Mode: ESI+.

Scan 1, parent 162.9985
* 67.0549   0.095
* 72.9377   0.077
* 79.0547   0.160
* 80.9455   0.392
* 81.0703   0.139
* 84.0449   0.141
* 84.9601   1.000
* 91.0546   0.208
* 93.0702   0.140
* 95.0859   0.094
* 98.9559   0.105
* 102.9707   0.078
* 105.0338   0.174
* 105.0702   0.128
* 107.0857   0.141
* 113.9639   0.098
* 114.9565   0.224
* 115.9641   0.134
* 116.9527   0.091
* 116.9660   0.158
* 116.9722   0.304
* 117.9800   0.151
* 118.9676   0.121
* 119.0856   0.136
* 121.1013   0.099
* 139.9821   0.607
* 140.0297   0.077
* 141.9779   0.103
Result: Likely inorganic or metal-containing ion. Elutes at 7.0 min.

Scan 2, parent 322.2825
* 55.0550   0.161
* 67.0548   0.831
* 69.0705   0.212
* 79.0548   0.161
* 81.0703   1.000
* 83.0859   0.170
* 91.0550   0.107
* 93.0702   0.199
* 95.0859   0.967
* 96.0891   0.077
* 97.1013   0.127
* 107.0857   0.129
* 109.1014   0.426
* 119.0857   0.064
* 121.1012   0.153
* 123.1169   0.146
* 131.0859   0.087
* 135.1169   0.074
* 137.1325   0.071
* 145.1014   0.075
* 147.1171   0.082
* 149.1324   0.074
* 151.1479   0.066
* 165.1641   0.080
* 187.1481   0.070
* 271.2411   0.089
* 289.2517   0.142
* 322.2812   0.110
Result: Low-mass fragments fit 121.1012 C9H13+, 119.0857 C9H11+, 109.1014 C8H13+, 107.0857 C8H11+, 97.1013 C7H13+, 95.0859 C7H11+, 93.0702 C7H9+, 91.0550 C7H7+, 83.0859 C6H11+, 81.0703 C6H9+, 79.0548 C6H7+, 69.0705 C5H9+, 67.0548 C5H7+, 55.0550 C4H7+. No confident formula. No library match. Elutes at 7.0 min.

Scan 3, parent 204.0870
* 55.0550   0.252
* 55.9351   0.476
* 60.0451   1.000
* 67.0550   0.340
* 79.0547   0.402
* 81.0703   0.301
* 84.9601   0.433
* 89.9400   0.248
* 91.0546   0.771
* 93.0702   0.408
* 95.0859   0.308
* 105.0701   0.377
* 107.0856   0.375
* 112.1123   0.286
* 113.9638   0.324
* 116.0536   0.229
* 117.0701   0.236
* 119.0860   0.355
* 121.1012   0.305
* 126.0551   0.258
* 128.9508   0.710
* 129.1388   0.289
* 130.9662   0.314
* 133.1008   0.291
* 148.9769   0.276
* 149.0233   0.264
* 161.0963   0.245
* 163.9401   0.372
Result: Ion formula probably C8H14NO5+. Elutes at 7.1 min.

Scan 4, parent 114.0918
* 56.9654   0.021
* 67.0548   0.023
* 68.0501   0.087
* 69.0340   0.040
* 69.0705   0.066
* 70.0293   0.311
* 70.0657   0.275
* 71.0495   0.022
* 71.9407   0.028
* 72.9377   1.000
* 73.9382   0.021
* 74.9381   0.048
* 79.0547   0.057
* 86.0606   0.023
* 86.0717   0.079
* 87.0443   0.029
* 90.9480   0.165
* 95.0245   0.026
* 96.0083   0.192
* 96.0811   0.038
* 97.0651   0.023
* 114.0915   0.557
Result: Likely formula C6H11NO ([M+H]+, ion C6H12NO+). Elutes at 7.1 min.

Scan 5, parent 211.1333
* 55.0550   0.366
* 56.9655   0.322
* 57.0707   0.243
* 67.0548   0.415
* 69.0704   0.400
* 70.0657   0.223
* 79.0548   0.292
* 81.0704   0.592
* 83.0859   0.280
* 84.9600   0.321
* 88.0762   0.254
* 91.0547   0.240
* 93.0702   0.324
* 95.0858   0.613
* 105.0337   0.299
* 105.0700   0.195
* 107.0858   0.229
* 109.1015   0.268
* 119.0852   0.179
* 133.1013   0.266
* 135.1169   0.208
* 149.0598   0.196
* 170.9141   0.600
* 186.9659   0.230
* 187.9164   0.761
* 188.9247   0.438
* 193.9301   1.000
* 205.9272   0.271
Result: Low-mass fragments fit 135.1169 C10H15+, 133.1013 C10H13+, 119.0852 C9H11+, 109.1015 C8H13+, 107.0858 C8H11+, 105.0700 C8H9+, 95.0858 C7H11+, 93.0702 C7H9+, 91.0547 C7H7+, 88.0762 C4H10NO+, 83.0859 C6H11+, 81.0704 C6H9+, 79.0548 C6H7+, 69.0704 C5H9+, 67.0548 C5H7+, 57.0707 C4H9+, 55.0550 C4H7+. Often a marker: 91.0547 (benzyl or tropylium); isomers are possible. No confident formula. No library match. Elutes at 7.1 min.

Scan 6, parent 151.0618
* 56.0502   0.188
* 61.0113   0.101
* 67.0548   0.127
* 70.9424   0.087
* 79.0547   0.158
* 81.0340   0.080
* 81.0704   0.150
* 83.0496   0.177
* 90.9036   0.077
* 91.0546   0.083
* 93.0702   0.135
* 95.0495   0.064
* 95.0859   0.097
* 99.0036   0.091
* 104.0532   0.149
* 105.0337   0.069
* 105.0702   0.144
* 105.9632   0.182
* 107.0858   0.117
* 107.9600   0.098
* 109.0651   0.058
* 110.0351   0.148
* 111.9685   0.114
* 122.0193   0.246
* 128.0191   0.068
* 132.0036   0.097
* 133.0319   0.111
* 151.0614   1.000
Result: Composition C6H7N4O+; not identified further. Elutes at 7.0 min.

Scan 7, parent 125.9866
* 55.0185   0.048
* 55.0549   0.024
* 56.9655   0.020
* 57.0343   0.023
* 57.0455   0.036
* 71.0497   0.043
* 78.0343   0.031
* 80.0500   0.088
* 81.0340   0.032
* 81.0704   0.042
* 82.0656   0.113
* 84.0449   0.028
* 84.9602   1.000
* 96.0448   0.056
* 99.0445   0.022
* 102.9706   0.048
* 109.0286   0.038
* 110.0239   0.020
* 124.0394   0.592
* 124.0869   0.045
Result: No confident formula. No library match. Elutes at 7.1 min.

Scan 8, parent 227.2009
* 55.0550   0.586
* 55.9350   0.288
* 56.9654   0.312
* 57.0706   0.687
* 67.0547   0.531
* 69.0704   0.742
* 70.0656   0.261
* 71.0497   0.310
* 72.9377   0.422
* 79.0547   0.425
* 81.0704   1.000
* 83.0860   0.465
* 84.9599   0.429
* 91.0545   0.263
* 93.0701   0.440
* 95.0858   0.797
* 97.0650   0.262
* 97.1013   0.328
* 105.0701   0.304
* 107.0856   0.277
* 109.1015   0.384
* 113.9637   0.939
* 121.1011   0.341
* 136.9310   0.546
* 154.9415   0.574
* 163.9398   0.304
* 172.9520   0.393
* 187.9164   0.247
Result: Low-mass fragments fit 109.1015 C8H13+, 97.1013 C7H13+, 97.0650 C6H9O+, 95.0858 C7H11+, 83.0860 C6H11+, 81.0704 C6H9+, 71.0497 C4H7O+, 69.0704 C5H9+, 67.0547 C5H7+, 57.0706 C4H9+, 55.0550 C4H7+. No confident formula. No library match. Elutes at 7.1 min.

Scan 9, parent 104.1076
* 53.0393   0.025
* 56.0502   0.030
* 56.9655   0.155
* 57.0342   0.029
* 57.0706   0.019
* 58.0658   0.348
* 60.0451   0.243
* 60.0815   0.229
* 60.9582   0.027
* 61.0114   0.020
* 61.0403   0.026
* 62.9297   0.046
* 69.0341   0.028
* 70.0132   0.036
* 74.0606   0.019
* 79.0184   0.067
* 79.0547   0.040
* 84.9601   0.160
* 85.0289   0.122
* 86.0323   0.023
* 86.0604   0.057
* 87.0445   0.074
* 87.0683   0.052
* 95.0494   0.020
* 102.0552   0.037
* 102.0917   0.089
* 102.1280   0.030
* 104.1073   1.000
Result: Ion formula probably C5H14NO+. Elutes at 7.1 min.

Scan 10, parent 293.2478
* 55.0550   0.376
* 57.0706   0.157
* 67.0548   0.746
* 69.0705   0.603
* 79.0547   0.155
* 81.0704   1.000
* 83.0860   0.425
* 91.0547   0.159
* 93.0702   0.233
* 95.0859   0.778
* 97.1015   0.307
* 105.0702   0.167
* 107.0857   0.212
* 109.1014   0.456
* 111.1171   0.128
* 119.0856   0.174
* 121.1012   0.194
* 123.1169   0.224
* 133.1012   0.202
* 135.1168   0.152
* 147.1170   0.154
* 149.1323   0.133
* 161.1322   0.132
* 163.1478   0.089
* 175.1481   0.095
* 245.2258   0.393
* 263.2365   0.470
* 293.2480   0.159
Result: A weak lead: FA 18:3 methyl ester, C19H32O2, [M+H]+. Elutes at 7.1 min.
Peaks: 55.0550 C4H7+; 57.0706 C4H9+; 67.0548 C5H7+; 69.0705 C5H9+; 79.0547 C6H7+; 81.0704 C6H9+; 83.0860 C6H11+; 91.0547 C7H7+; 93.0702 C7H9+; 95.0859 C7H11+; 97.1015 C7H13+; 105.0702 C8H9+; 107.0857 C8H11+; 109.1014 C8H13+; 111.1171 C8H15+; 119.0856 C9H11+; 121.1012 C9H13+; 123.1169 C9H15+; 133.1012 C10H13+; 135.1168 C10H15+; 147.1170 C11H15+; 149.1323 C11H17+; 161.1322 C12H17+; 163.1478 C12H19+; 175.1481 C13H19+; 245.2258 C18H29+ loss of CH4O2; 263.2365 C18H31O+ loss of CH2O; 293.2480 C19H33O2+ (precursor)

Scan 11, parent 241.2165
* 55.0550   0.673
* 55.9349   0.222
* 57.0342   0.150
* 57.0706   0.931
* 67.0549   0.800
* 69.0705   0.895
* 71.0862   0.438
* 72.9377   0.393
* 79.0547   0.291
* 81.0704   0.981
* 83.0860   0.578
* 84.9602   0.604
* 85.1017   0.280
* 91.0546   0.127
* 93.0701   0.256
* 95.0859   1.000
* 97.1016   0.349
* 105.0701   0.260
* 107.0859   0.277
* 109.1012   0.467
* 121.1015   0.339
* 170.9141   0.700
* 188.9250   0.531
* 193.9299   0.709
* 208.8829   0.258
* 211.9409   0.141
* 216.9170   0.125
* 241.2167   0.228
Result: A weak lead: FA 15:1, C15H28O2, [M+H]+. Elutes at 7.0 min.
Peaks: 55.0550 C4H7+; 57.0342 C3H5O+; 57.0706 C4H9+; 67.0549 C5H7+; 69.0705 C5H9+; 71.0862 C5H11+; 79.0547 C6H7+; 81.0704 C6H9+; 83.0860 C6H11+; 85.1017 C6H13+; 91.0546 C7H7+; 93.0701 C7H9+; 95.0859 C7H11+; 97.1016 C7H13+; 105.0701 C8H9+; 107.0859 C8H11+; 109.1012 C8H13+; 121.1015 C9H13+; 241.2167 C15H29O2+ (precursor)

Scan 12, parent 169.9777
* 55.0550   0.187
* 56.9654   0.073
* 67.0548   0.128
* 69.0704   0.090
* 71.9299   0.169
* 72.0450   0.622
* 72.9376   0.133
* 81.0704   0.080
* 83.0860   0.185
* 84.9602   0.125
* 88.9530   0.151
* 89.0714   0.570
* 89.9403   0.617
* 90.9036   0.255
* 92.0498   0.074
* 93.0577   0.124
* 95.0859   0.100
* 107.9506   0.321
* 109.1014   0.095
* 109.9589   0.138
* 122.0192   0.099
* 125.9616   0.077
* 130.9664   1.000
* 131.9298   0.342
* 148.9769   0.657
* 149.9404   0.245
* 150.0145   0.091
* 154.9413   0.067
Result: Likely inorganic or metal-containing ion. Elutes at 7.0 min.

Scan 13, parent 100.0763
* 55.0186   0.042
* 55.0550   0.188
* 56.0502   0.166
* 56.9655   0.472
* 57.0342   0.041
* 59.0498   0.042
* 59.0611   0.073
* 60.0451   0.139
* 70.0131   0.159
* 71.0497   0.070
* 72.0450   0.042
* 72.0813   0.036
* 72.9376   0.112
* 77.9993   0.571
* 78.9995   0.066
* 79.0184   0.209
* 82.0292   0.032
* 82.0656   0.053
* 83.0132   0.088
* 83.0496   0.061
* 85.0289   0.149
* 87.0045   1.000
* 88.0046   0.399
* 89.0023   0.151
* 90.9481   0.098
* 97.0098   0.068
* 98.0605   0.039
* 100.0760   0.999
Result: Likely formula C5H9NO ([M+H]+, ion C5H10NO+). Elutes at 7.1 min.

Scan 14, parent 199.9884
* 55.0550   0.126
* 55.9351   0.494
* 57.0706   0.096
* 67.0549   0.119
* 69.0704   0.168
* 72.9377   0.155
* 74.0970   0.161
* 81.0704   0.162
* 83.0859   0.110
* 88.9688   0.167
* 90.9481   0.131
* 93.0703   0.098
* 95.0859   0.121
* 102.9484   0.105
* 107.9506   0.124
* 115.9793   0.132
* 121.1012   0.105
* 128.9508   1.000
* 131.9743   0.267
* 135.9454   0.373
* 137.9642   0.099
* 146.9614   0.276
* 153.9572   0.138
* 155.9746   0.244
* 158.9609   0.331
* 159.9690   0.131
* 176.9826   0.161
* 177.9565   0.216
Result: Likely inorganic or metal-containing ion. Elutes at 7.1 min.

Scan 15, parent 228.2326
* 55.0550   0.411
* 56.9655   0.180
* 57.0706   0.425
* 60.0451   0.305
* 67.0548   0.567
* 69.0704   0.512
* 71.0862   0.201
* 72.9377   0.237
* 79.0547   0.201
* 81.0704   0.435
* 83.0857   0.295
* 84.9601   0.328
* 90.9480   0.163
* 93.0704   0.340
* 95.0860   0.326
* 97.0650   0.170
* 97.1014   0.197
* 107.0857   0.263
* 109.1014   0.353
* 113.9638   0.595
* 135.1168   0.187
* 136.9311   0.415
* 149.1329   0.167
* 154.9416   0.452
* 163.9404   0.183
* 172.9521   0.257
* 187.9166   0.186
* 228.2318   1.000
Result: Ion formula probably C14H30NO+. Elutes at 7.0 min.
Peaks: 55.0550 C4H7+; 57.0706 C4H9+; 67.0548 C5H7+; 69.0704 C5H9+; 71.0862 C5H11+; 79.0547 C6H7+; 81.0704 C6H9+; 83.0857 C6H11+; 93.0704 C7H9+; 95.0860 C7H11+; 97.0650 C6H9O+; 97.1014 C7H13+; 107.0857 C8H11+; 109.1014 C8H13+; 228.2318 C14H30NO+ (precursor)

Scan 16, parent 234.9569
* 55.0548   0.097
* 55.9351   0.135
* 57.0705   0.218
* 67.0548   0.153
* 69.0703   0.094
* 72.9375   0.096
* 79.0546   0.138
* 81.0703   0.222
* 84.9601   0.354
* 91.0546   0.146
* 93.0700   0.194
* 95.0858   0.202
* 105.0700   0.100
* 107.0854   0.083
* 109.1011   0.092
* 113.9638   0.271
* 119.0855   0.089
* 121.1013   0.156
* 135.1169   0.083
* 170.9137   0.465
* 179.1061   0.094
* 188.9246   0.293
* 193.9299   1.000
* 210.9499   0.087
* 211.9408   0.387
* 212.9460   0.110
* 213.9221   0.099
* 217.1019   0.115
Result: Likely inorganic or metal-containing ion. A better scan would help confirm this. Elutes at 7.1 min.

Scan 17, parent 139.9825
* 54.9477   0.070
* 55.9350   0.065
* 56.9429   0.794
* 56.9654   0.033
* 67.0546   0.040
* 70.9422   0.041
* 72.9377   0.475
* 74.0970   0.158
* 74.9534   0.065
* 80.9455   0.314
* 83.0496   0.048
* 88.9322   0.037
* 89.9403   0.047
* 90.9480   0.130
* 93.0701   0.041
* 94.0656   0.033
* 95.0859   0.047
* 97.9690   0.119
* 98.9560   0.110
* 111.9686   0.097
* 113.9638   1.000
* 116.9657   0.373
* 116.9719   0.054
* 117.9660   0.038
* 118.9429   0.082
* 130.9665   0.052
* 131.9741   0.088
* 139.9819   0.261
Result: Likely inorganic or metal-containing ion. Elutes at 7.0 min.

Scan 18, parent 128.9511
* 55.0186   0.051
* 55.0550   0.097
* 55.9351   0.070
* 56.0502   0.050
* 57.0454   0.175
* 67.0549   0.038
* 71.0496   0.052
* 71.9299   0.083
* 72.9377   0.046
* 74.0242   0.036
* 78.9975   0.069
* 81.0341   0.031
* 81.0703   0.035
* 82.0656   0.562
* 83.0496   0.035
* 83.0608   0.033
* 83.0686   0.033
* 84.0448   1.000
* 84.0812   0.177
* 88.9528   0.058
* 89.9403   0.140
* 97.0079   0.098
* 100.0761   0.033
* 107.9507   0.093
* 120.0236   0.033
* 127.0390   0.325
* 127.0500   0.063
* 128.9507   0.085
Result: No confident formula. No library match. Elutes at 7.1 min.

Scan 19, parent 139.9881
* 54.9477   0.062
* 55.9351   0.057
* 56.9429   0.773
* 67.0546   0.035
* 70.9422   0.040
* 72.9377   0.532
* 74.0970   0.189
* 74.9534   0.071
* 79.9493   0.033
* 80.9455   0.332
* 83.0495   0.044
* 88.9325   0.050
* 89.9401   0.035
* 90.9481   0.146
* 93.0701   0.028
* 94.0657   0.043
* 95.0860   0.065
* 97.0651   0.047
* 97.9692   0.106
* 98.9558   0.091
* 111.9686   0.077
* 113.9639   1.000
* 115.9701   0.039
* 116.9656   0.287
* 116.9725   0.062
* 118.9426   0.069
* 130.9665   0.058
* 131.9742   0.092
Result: Likely inorganic or metal-containing ion. Elutes at 7.1 min.

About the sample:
Organism: Mus musculus
Mass spectrometer: Q Exactive Plus
Preparation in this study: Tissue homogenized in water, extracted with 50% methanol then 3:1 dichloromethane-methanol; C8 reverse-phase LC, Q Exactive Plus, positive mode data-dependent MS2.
Material: large intestine tissue
Health: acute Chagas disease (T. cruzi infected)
Intestine segment position: A
Time: 10 days of treatment
Treatment: benznidazole
Study: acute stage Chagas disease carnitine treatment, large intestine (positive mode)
